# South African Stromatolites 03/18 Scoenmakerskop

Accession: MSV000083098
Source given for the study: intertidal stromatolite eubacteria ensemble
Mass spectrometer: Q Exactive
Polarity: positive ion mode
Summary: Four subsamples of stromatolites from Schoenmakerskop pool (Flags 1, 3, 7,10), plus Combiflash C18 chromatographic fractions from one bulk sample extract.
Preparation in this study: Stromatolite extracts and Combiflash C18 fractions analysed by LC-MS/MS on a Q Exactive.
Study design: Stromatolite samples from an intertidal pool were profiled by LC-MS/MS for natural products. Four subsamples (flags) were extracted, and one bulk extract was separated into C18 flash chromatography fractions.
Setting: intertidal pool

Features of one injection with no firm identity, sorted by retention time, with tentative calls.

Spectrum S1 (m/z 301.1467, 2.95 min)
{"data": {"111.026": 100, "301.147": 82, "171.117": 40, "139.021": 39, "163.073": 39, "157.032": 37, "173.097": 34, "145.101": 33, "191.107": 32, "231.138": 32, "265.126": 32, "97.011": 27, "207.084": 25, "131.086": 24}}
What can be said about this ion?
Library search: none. Formula candidates: C15H25O4S+ 0.84. The first would be C15H24O4S as [M+H]+. Assuming C15H25O4S+: fragment formulas: 265.126 C15H21O2S+, 231.138 C15H19O2+, 207.084 C12H15OS+, 191.107 C12H15O2+, 173.097 C12H13O+, 171.117 C13H15+, 157.032 C7H9O2S+, 145.101 C11H13+, 139.021 C7H7OS+, 131.086 C10H11+, 111.026 C6H7S+, 97.011 C5H5S+. Neutral losses: 2 H2O to 265.126.

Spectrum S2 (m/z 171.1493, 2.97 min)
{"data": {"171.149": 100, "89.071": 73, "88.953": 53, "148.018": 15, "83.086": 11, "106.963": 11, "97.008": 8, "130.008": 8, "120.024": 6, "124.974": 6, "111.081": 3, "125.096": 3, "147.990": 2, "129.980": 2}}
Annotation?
The ion is C9H19N2O+. This scan alone may not settle the call.

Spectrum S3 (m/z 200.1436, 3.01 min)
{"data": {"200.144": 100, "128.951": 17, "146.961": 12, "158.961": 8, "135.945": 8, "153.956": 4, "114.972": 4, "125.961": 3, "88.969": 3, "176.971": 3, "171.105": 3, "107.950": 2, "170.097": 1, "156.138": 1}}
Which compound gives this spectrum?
Likely inorganic or metal-containing ion. Confidence 0.80.

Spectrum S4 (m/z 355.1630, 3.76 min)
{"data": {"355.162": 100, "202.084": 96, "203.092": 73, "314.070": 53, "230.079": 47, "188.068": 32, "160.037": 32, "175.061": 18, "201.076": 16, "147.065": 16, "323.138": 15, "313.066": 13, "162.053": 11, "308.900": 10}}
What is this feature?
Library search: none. No confident formula. Neutral losses: CH4O to 323.138. By mass alone: 147.065 C6H11O4+.

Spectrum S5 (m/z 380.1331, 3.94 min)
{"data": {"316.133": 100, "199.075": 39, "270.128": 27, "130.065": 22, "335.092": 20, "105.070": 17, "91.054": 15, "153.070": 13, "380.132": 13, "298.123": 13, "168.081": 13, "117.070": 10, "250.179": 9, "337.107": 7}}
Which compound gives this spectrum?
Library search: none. Formula candidates: C22H22NO3S+ 0.16. By mass alone: 130.065 C9H8N+, 117.070 C9H9+, 105.070 C8H9+, 91.054 C7H7+. Commonly read as 130.065 (indole methylene), though other structures fit.

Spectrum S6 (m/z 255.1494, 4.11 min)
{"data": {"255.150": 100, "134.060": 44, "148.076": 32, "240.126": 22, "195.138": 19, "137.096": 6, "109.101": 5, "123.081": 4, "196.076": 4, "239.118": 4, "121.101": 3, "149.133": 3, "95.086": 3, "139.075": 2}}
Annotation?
Tentatively N,N-dimethyl-4-[4-(methylamino)benzoyl]aniline, CNc1ccc(C(=O)c2ccc(N(C)C)cc2)cc1 (C16H18N2O, [M+H]+). Likely class: Benzene and substituted derivatives. Confidence 0.62.
Annotated peaks: 95.086 = C7H11+; 109.101 = C8H13+; 121.101 = C9H13+; 123.081 = C8H11O+; 134.060 = C8H8NO+; 137.096 = C9H13O+; 148.076 = C9H10NO+; 196.076 = C13H10NO+ loss of C3H9N; 239.118 = C15H15N2O+ loss of CH4; 240.126 = C15H16N2O+•; 255.150 = C16H19N2O+ precursor
Chance of each structure for C16H18N2O [M+H]+: N,N-dimethyl-4-[4-(methylamino)benzoyl]aniline, CNc1ccc(C(=O)c2ccc(N(C)C)cc2)cc1 (62%); none of these (38%)

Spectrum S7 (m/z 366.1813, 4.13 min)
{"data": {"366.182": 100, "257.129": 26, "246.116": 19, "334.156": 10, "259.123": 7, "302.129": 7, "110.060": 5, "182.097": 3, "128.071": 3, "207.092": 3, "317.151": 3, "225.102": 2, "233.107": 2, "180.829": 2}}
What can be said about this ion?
Ion C21H24N3O3+, likely [M+H]+ of C21H23N3O3; structure open. Confidence 0.86.
Annotated peaks: 110.060 = C6H8NO+; 128.071 = C6H10NO2+; 182.097 = C13H12N+; 207.092 = C14H11N2+; 225.102 = C14H13N2O+; 233.107 = C16H13N2+; 246.116 = C17H14N2+•; 257.129 = C15H17N2O2+; 259.123 = C18H15N2+; 302.129 = C19H16N3O+ loss of C2H8O2; 334.156 = C20H20N3O2+ loss of CH4O; 366.182 = C21H24N3O3+ precursor

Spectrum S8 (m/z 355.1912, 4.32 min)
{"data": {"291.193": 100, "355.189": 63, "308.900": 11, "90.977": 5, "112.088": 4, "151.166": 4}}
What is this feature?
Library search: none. No confident formula.

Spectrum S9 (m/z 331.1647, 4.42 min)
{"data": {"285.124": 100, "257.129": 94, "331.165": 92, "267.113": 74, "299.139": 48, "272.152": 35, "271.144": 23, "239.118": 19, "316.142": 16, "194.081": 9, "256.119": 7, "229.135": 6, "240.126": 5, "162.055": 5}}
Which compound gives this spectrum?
Ion C18H23N2O4+, likely [M+H]+ of C18H22N2O4; structure open. Confidence 0.71.
Annotated peaks: 162.055 = C9H8NO2+; 194.081 = C10H12NO3+; 239.118 = C15H15N2O+ loss of C3H8O3; 257.129 = C15H17N2O2+ loss of C3H6O2; 267.113 = C16H15N2O2+ loss of C2H8O2; 271.144 = C16H19N2O2+ loss of C2H4O2; 272.152 = C16H20N2O2+•; 285.124 = C16H17N2O3+ loss of C2H6O; 299.139 = C17H19N2O3+ loss of CH4O; 316.142 = C17H20N2O4+•; 331.165 = C18H23N2O4+ precursor

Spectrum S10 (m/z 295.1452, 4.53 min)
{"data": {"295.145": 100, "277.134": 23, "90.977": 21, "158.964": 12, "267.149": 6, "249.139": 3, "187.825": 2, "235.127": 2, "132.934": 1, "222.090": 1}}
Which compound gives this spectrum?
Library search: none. No confident formula. Neutral losses: H2O to 277.134, CH2O2 to 249.139.

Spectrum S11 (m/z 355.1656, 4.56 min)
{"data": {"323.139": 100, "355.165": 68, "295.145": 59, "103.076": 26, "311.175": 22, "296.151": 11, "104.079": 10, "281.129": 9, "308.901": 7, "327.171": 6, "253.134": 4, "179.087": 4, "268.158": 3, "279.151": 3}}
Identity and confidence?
Ion C20H23N2O4+, likely [M+H]+ of C20H22N2O4; structure open. Confidence 0.71.
Annotated peaks: 103.076 = C5H11O2+; 253.134 = C16H17N2O+; 281.129 = C17H17N2O2+ loss of C3H6O2; 295.145 = C18H19N2O2+ loss of C2H4O2; 311.175 = C19H23N2O2+ loss of CO2; 323.139 = C19H19N2O3+ loss of CH4O; 327.171 = C19H23N2O3+ loss of CO; 355.165 = C20H23N2O4+ precursor

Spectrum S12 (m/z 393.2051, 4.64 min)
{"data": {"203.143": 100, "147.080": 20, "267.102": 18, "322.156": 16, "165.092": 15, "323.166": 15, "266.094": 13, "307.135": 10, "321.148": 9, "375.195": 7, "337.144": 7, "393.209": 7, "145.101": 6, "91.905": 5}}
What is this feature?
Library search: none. Formula candidates: C25H29O4+ 0.77. Assuming C25H29O4+: peaks explained: 375.195 C25H27O3+, 337.144 C21H21O4+, 323.166 C21H23O3+, 321.148 C21H21O3+, 267.102 C17H15O3+, 203.143 C14H19O+, 165.092 C10H13O2+, 147.080 C10H11O+, 145.101 C11H13+.

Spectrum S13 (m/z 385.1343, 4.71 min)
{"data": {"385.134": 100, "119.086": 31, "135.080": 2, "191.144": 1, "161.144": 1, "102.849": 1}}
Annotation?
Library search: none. Formula candidates: C14H25O12+ 0.84. The first would be C14H24O12 as [M+H]+. Assuming C14H25O12+: fragments: 135.080 C9H11O+, 119.086 C9H11+.

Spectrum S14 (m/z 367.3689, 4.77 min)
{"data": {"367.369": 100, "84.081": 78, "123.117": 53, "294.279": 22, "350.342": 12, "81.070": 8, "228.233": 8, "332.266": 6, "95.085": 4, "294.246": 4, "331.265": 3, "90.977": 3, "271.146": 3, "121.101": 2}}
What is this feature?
Tentatively N-(2,2,6,6-tetramethylpiperidin-4-yl)tetradecanamide, CCCCCCCCCCCCCC(=O)NC1CC(C)(C)NC(C)(C)C1 or a related isomer (C23H46N2O, [M+H]+). Confidence 0.56.
Annotated peaks: 81.070 = C6H9+; 84.081 = C5H10N+; 95.085 = C7H11+; 123.117 = C9H15+; 228.233 = C14H30NO+; 294.279 = C19H36NO+ loss of C4H11N; 350.342 = C23H44NO+ loss of NH3; 367.369 = C23H47N2O+ precursor
Chance of each structure for C23H46N2O [M+H]+: N-(2,2,6,6-tetramethylpiperidin-4-yl)tetradecanamide, CCCCCCCCCCCCCC(=O)NC1CC(C)(C)NC(C)(C)C1 (56%); none of these (44%)

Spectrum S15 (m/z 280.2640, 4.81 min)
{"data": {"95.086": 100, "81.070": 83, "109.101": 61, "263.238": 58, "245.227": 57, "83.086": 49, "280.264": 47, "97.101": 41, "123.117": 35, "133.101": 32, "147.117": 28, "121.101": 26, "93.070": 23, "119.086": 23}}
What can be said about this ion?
Probably FA 18:2 amide, C18H33NO, as [M+H]+. Confidence 0.79.
Annotated peaks: 81.070 = C6H9+; 83.086 = C6H11+; 93.070 = C7H9+; 95.086 = C7H11+; 97.101 = C7H13+; 109.101 = C8H13+; 119.086 = C9H11+; 121.101 = C9H13+; 123.117 = C9H15+; 133.101 = C10H13+; 147.117 = C11H15+; 245.227 = C18H29+ loss of H2O + NH3; 263.238 = C18H31O+ loss of NH3; 280.264 = C18H34NO+ precursor

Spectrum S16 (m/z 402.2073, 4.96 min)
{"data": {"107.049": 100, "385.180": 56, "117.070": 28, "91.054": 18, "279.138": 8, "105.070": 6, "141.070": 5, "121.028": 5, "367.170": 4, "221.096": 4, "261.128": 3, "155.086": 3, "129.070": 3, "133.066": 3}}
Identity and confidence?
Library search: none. Formula candidates: C26H28NO3+ 0.87; C18H32N3O5S+ 0.13. Assuming C26H28NO3+: main product ions: 385.180 C26H25O3+, 367.170 C26H23O2+, 279.138 C19H19O2+, 221.096 C16H13O+, 141.070 C11H9+, 121.028 C7H5O2+, 117.070 C9H9+, 107.049 C7H7O+, 105.070 C8H9+, 91.054 C7H7+. Neutral losses: NH3 to 385.180.

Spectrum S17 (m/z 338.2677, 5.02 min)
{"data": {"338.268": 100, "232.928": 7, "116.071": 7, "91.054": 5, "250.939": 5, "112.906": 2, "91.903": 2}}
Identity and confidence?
The ion is C18H37NNaO3+. This ion alone may not settle the call.

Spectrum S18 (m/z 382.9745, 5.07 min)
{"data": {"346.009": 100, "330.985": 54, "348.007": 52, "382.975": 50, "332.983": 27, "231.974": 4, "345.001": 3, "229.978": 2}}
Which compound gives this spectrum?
Best ion formula, uncertain: C12H8Cl2F3N4OS+. Some main peaks are unassigned, so the spectrum may be mixed.

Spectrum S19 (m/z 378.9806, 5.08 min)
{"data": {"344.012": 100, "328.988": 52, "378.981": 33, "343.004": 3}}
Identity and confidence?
Best ion formula, uncertain: C17H10Cl3N2O2+. Confidence 0.83.
Annotated peaks: 328.988 = C16H7Cl2N2O2+ loss of CH3Cl; 344.012 = C17H10Cl2N2O2+•; 378.981 = C17H10Cl3N2O2+ precursor

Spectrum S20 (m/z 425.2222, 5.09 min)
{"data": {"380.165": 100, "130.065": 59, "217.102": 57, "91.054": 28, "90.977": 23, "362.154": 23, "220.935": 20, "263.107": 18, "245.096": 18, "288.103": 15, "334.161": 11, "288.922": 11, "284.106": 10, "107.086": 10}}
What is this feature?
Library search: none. Formula candidates: C28H29N2O2+ 0.14. Neutral losses: C2H7N to 380.165. By mass alone: 130.065 C9H8N+, 107.086 C8H11+, 91.054 C7H7+. Commonly read as 130.065 (indole methylene), 91.054 (benzyl or tropylium), though other structures fit.

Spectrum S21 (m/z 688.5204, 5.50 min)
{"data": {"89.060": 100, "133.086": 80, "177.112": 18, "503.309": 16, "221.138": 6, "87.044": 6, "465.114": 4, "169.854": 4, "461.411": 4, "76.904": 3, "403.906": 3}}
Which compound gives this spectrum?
Ion C34H74NO12+, likely [M+NH4]+ of C34H70O12; structure open. Likely class: Organooxygen compounds. Confidence 0.88.
Annotated peaks: 87.044 = C4H7O2+; 89.060 = C4H9O2+; 133.086 = C6H13O3+; 177.112 = C8H17O4+; 221.138 = C10H21O5+
Chance of each structure for C34H70O12 [M+NH4]+: CCCCCCCCCCCCOCCOCCOCCOCCOCCOCCOCCOCCOCCOCCOCCO (36%); CCCCCCCCCCC(C)OCCOCCOCCOCCOCCOCCOCCOCCOCCOCCOCCO (in silico) (4%); none of these (60%)

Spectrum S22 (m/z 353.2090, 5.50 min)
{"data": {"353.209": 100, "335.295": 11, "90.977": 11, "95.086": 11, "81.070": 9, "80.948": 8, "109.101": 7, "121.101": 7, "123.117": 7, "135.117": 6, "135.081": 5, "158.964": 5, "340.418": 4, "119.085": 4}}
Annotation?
Best ion formula, uncertain: C21H30NaO3+. Confidence 0.70.
Annotated peaks: 81.070 = C6H9+; 95.086 = C7H11+; 109.101 = C8H13+; 119.085 = C9H11+; 121.101 = C9H13+; 123.117 = C9H15+; 135.081 = C9H11O+; 135.117 = C10H15+; 353.209 = C21H30NaO3+ precursor
Chance of each structure for C21H30O3 [M+Na]+: 11-Hydroxy-THC, CCCCCc1cc(O)c2c(c1)OC(C)(C)C1CCC(CO)=CC21 (11%); 8-Hydroxy-delta-9-THC, CCCCCc1cc(O)c2c(c1)OC(C)(C)C1CC(O)C(C)=CC21 (4%); none of these (85%)

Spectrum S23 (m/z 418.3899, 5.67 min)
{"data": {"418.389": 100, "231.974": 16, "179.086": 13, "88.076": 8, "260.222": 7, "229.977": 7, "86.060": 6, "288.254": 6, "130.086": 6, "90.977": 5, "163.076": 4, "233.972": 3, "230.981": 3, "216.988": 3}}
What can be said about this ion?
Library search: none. No confident formula. By mass alone: 130.086 C6H12NO2+, 88.076 C4H10NO+, 86.060 C4H8NO+.

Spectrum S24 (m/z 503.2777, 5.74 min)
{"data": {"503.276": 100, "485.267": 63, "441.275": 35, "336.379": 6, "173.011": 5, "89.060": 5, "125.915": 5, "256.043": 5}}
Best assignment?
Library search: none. No confident formula. Neutral losses: H2O to 485.267. By mass alone: 89.060 C4H9O2+.

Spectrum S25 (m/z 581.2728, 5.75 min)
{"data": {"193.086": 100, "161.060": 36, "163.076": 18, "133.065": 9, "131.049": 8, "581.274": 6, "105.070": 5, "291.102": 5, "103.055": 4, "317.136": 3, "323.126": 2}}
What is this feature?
Tentatively COc1cc(C(OC)C(COC(=O)CC(C)C)Oc2ccc(C=CCOC(=O)CC(C)C)cc2OC)ccc1O (C31H42O9, [M+Na]+). Likely class: Phenols. Confidence 0.53.
Annotated peaks: 105.070 = C8H9+; 131.049 = C9H7O+; 133.065 = C9H9O+; 161.060 = C10H9O2+; 163.076 = C10H11O2+; 193.086 = C11H13O3+; 291.102 = C19H15O3+; 581.274 = C31H42NaO9+ precursor
Chance of each structure for C31H42O9 [M+Na]+: COc1cc(C(OC)C(COC(=O)CC(C)C)Oc2ccc(C=CCOC(=O)CC(C)C)cc2OC)ccc1O (53%); none of these (47%)

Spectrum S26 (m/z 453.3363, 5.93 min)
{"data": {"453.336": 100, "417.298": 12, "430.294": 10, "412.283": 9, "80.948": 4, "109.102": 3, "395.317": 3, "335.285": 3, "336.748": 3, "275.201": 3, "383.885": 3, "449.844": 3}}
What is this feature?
Best ion formula, uncertain: C30H45O3+. This scan alone may not settle the call.

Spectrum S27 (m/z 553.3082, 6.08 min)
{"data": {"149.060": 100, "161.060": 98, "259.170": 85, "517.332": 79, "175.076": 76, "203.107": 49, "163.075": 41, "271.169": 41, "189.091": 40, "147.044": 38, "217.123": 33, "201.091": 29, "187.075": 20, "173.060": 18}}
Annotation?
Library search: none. No confident formula. Neutral losses: HCl to 517.332.

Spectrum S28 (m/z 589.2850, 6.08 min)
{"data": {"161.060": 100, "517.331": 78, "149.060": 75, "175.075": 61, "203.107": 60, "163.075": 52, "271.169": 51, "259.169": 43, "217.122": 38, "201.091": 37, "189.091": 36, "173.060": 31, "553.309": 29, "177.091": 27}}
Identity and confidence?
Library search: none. No confident formula. Neutral losses: HCl to 553.309.

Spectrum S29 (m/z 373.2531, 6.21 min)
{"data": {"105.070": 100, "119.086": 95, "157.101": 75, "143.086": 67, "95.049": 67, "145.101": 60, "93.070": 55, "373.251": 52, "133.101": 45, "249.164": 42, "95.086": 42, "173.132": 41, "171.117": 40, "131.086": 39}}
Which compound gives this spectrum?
Best ion formula, uncertain: C27H33O+. This ion alone may not settle the call. Confidence 0.63.
Annotated peaks: 93.070 = C7H9+; 95.049 = C6H7O+; 95.086 = C7H11+; 105.070 = C8H9+; 119.086 = C9H11+; 131.086 = C10H11+; 133.101 = C10H13+; 143.086 = C11H11+; 145.101 = C11H13+; 157.101 = C12H13+; 171.117 = C13H15+; 173.132 = C13H17+; 249.164 = C19H21+; 373.251 = C27H33O+ precursor
